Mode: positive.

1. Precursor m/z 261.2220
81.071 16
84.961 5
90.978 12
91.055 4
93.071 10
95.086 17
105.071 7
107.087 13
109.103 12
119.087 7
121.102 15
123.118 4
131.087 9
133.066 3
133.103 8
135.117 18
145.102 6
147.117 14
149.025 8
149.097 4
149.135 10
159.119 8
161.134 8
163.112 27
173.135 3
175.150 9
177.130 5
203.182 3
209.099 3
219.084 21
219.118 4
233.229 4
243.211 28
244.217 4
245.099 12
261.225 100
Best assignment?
Losses from the precursor: H2O to 243.211, CO to 233.229. By mass alone: 149.097 C10H13O+, 147.117 C11H15+, 145.102 C11H13+, 135.117 C10H15+, 131.087 C10H11+, 123.118 C9H15+, 119.087 C9H11+, 105.071 C8H9+, 95.086 C7H11+, 91.055 C7H7+, 81.071 C6H9+. It comes off at 4.5 min.

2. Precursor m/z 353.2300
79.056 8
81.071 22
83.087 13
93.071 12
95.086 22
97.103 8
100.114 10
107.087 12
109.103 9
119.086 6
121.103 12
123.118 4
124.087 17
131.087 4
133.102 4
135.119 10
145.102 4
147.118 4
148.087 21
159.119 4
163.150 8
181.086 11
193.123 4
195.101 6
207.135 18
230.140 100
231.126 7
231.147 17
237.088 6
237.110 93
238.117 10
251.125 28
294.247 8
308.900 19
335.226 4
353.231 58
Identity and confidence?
Best ion formula, uncertain: C18H34NaO5+. This ion alone may not settle the call. It comes off at 4.8 min.
Annotated peaks: 81.071 = C6H9+; 95.086 = C7H11+; 119.086 = C9H11+; 133.102 = C10H13+; 145.102 = C11H13+; 147.118 = C11H15+; 181.086 = C10H13O3+; 193.123 = C12H17O2+; 195.101 = C9H16NaO3+; 207.135 = C11H20NaO2+; 237.110 = C11H18NaO4+; 251.125 = C12H20NaO4+; 353.231 = C18H34NaO5+ precursor

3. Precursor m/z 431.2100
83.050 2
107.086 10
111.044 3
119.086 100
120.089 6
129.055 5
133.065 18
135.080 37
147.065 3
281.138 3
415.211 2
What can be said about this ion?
Best ion formula, uncertain: C24H31O7+. It comes off at 4.8 min.
Annotated peaks: 107.086 = C8H11+; 119.086 = C9H11+; 129.055 = C6H9O3+; 133.065 = C9H9O+; 135.080 = C9H11O+

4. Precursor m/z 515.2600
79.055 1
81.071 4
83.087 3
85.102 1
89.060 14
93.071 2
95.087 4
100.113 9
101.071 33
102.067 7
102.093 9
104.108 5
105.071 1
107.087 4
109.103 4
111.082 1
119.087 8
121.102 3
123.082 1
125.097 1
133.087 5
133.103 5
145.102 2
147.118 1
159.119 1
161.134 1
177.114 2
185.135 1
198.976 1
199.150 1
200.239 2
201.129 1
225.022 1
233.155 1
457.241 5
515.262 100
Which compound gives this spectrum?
By mass alone: 145.102 C11H13+, 101.071 C4H9N2O+, 100.113 C6H14N+, 89.060 C4H9O2+, 83.087 C6H11+. Often a marker: 89.060 (polyethylene glycol unit); isomers are possible. It comes off at 5.0 min.

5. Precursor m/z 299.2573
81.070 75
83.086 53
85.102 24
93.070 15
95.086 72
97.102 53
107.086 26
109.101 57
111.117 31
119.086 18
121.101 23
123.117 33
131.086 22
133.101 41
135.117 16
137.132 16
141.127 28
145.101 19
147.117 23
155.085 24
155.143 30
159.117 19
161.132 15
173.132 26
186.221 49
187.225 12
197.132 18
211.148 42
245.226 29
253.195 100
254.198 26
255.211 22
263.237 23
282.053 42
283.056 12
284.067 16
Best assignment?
C18H35O3+; most likely C18H34O3 as [M+H]+. No structure assigned. It comes off at 5.0 min.
Annotated peaks: 81.070 = C6H9+; 83.086 = C6H11+; 85.102 = C6H13+; 93.070 = C7H9+; 95.086 = C7H11+; 97.102 = C7H13+; 107.086 = C8H11+; 109.101 = C8H13+; 111.117 = C8H15+; 119.086 = C9H11+; 123.117 = C9H15+; 131.086 = C10H11+; 133.101 = C10H13+; 135.117 = C10H15+; 137.132 = C10H17+; 141.127 = C9H17O+; 145.101 = C11H13+; 147.117 = C11H15+; 155.143 = C10H19O+; 159.117 = C12H15+; 161.132 = C12H17+; 245.226 = C18H29+ (3 H2O lost); 263.237 = C18H31O+ (2 H2O lost)
Possible structures for C18H34O3 [M+H]+ (probability): FA 18:1+1O, CCCCCCCCC1OC1CCCCCCCC(=O)O: 9%; 9-Oxooctadecanoic acid, CCCCCCCCCC(=O)CCCCCCCC(=O)O: 4%; none of these: 87%

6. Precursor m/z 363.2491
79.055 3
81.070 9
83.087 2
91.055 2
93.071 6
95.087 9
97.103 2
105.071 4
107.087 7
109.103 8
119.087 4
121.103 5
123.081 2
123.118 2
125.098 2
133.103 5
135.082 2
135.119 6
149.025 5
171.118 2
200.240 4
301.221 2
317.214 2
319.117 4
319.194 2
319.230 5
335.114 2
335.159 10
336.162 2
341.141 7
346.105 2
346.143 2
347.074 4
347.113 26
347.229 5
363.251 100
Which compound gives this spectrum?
By mass alone: 171.118 C13H15+, 135.082 C9H11O+, 123.081 C8H11O+, 119.087 C9H11+, 91.055 C7H7+, 83.087 C6H11+, 81.070 C6H9+, 79.055 C6H7+. It comes off at 5.1 min.

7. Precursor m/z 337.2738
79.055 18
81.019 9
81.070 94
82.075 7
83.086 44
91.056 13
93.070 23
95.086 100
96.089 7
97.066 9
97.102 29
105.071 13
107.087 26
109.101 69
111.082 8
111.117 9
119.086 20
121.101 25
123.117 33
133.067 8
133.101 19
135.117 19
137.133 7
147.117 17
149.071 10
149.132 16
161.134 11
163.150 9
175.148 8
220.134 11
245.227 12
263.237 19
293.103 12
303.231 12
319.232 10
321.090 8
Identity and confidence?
Ranked ion formulas (unconfirmed): C21H37O3+ (score 0.74, explains 88%). Under C21H37O3+: fragment formulas: 303.231 C20H31O2+, 263.237 C18H31O+, 245.227 C18H29+, 175.148 C13H19+, 149.132 C11H17+, 147.117 C11H15+, 137.133 C10H17+, 135.117 C10H15+, 133.101 C10H13+, 123.117 C9H15+, 119.086 C9H11+, 111.117 C8H15+, 109.101 C8H13+, 97.102 C7H13+, 95.086 C7H11+, 93.070 C7H9+, 83.086 C6H11+, 81.070 C6H9+, 79.055 C6H7+. It comes off at 5.1 min.

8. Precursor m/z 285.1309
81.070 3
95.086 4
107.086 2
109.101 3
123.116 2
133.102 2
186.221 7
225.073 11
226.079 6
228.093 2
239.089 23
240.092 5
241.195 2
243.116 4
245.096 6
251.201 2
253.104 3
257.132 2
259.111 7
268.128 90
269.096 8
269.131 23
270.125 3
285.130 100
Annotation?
Ranked ion formulas (unconfirmed): C9H21N2O8+ (score 0.21, explains 53%). Losses from the precursor: C2H6O to 239.089. It comes off at 5.2 min.

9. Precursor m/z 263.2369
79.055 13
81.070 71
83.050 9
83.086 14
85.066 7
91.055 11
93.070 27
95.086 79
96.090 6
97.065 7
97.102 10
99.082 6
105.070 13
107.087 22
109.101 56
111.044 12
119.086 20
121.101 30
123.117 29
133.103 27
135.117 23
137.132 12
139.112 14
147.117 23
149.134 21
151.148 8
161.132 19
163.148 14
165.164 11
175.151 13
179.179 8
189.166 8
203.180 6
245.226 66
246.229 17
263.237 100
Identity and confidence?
The ion is C18H31O+. Class: Fatty Acyls. It comes off at 5.3 min.
Annotated peaks: 79.055 = C6H7+; 81.070 = C6H9+; 83.050 = C5H7O+; 83.086 = C6H11+; 91.055 = C7H7+; 93.070 = C7H9+; 95.086 = C7H11+; 97.065 = C6H9O+; 97.102 = C7H13+; 105.070 = C8H9+; 109.101 = C8H13+; 119.086 = C9H11+; 123.117 = C9H15+; 135.117 = C10H15+; 137.132 = C10H17+; 139.112 = C9H15O+; 147.117 = C11H15+; 151.148 = C11H19+; 161.132 = C12H17+; 163.148 = C12H19+; 165.164 = C12H21+ (C6H10O lost); 179.179 = C13H23+ (C5H8O lost); 203.180 = C15H23+ (C3H8O lost); 245.226 = C18H29+ (H2O lost); 263.237 = C18H31O+ precursor

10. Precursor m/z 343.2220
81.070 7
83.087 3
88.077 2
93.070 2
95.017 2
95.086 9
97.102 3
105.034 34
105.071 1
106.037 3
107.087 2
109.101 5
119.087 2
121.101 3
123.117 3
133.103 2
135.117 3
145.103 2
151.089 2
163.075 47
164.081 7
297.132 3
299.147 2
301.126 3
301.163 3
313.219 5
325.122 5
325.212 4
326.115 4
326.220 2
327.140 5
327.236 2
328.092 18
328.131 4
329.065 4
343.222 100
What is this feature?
By mass alone: 135.117 C10H15+, 123.117 C9H15+, 109.101 C8H13+, 97.102 C7H13+, 95.086 C7H11+, 81.070 C6H9+. It comes off at 5.3 min.

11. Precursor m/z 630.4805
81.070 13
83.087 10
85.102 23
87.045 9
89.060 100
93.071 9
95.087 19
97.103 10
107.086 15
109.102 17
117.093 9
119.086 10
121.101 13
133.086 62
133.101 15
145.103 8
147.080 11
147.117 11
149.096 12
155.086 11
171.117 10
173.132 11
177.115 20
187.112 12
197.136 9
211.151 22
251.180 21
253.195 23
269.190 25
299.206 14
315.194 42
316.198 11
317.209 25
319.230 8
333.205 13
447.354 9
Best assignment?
Best ion formula, uncertain: C31H68NO11+. This scan alone may not settle the call. It comes off at 5.3 min.
Annotated peaks: 81.070 = C6H9+; 85.102 = C6H13+; 87.045 = C4H7O2+; 89.060 = C4H9O2+; 93.071 = C7H9+; 107.086 = C8H11+; 109.102 = C8H13+; 119.086 = C9H11+; 133.086 = C6H13O3+; 133.101 = C10H13+; 147.080 = C10H11O+; 147.117 = C11H15+; 149.096 = C10H13O+; 155.086 = C12H11+; 171.117 = C13H15+; 173.132 = C13H17+; 177.115 = C11H15NO+•; 187.112 = C13H15O+; 251.180 = C19H23+; 253.195 = C19H25+; 269.190 = C19H25O+; 333.205 = C20H29O4+
Possible structures for C31H64O11 [M+NH4]+ (probability): CCCCCCCCCCCOCCOCCOCCOCCOCCOCCOCCOCCOCCOCCO: 28%; CCCCCCCCCCOCC(C)OCCOCCOCCOCCOCCOCCOCCOCCOCCO (in silico): 3%; none of these: 69%

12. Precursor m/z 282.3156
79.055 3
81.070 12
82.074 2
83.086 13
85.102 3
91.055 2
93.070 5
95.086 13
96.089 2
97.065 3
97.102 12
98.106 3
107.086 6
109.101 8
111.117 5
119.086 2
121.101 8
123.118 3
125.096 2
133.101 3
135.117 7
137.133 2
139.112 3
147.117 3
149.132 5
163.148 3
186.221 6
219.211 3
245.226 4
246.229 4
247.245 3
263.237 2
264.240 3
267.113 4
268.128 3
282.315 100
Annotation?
Ranked ion formulas (unconfirmed): C19H40N+ (score 0.71, explains 77%). Top candidate: [M+H]+ of C19H39N. Under C19H40N+: main product ions: 186.221 C12H28N+, 137.133 C10H17+, 111.117 C8H15+, 109.101 C8H13+, 97.102 C7H13+, 95.086 C7H11+, 85.102 C6H13+, 83.086 C6H11+, 81.070 C6H9+. It comes off at 5.3 min.

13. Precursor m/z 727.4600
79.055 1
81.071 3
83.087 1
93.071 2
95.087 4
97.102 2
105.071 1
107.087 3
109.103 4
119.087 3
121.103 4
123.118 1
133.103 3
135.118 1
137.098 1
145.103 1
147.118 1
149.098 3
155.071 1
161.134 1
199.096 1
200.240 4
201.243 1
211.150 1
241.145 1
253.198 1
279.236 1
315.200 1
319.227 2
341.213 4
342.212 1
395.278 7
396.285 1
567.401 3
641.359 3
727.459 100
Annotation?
The ion is C37H68NaO12+. This ion alone may not settle the call. It comes off at 5.4 min.

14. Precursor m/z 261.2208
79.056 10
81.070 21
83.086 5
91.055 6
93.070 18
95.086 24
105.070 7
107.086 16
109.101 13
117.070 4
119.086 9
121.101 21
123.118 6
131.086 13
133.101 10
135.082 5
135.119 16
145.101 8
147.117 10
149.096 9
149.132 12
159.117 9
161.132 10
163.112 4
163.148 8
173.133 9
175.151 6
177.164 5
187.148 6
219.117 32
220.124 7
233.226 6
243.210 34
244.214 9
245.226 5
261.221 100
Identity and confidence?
A weak lead: FA 18:3, C18H30O2, [M+H-H2O]+. It comes off at 5.4 min.
Annotated peaks: 81.070 = C6H9+; 83.086 = C6H11+; 91.055 = C7H7+; 93.070 = C7H9+; 95.086 = C7H11+; 105.070 = C8H9+; 107.086 = C8H11+; 109.101 = C8H13+; 117.070 = C9H9+; 119.086 = C9H11+; 131.086 = C10H11+; 133.101 = C10H13+; 145.101 = C11H13+; 147.117 = C11H15+; 149.096 = C10H13O+; 149.132 = C11H17+; 159.117 = C12H15+; 161.132 = C12H17+; 163.112 = C11H15O+ (C7H14 lost); 163.148 = C12H19+ (C6H10O lost); 173.133 = C13H17+ (C5H12O lost); 177.164 = C13H21+ (C5H8O lost); 187.148 = C14H19+ (C4H10O lost); 233.226 = C17H29+ (CO lost); 243.210 = C18H27+ (H2O lost); 261.221 = C18H29O+ precursor

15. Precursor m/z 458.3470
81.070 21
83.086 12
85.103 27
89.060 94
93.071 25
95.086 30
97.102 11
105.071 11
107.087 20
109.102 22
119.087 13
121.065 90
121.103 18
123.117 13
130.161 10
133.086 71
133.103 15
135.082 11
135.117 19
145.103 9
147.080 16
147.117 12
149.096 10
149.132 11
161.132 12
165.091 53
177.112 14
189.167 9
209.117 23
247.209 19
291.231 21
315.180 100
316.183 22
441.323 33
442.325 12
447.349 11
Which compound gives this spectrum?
Tentatively CCCCCCCCCc1ccc(OCCOCCOCCOCCOCCO)cc1 or a related isomer (C25H44O6, [M+NH4]+). Class: Benzene and substituted derivatives. It comes off at 5.4 min.
Annotated peaks: 81.070 = C6H9+; 83.086 = C6H11+; 95.086 = C7H11+; 97.102 = C7H13+; 109.102 = C8H13+; 121.065 = C8H9O+; 123.117 = C9H15+; 135.117 = C10H15+; 147.080 = C10H11O+; 147.117 = C11H15+; 149.096 = C10H13O+; 149.132 = C11H17+; 161.132 = C12H17+; 165.091 = C10H13O2+; 209.117 = C12H17O3+; 315.180 = C16H27O6+; 441.323 = C25H45O6+ (NH3 lost)
Possible structures for C25H44O6 [M+NH4]+ (probability): CCCCCCC(C)(C)c1ccc(OCCOCCOCCOCCOCCO)cc1: 28%; CCCCCCCCCc1ccc(OCCOCCOCCOCCOCCO)cc1: 14%; none of these: 58%

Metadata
Species named by the depositors: Homo sapiens
Mass spectrometer: Q Exactive
Study design: Soil collected beneath the left hip of two human corpses in a forensic decomposition study was sampled at multiple time points after placement. The design follows soil metabolite changes over days of decomposition, including before and after rupture.
Preparation in this study: Soil swab extracts analysed by LC-MS/MS on a Q Exactive; injection blanks and an extraction blank included.
Run details: treatment: corpse decomposition; time: 12 days since placement; health: post rupture; setting: pine forest; material: soil beneath corpse left hip
Title: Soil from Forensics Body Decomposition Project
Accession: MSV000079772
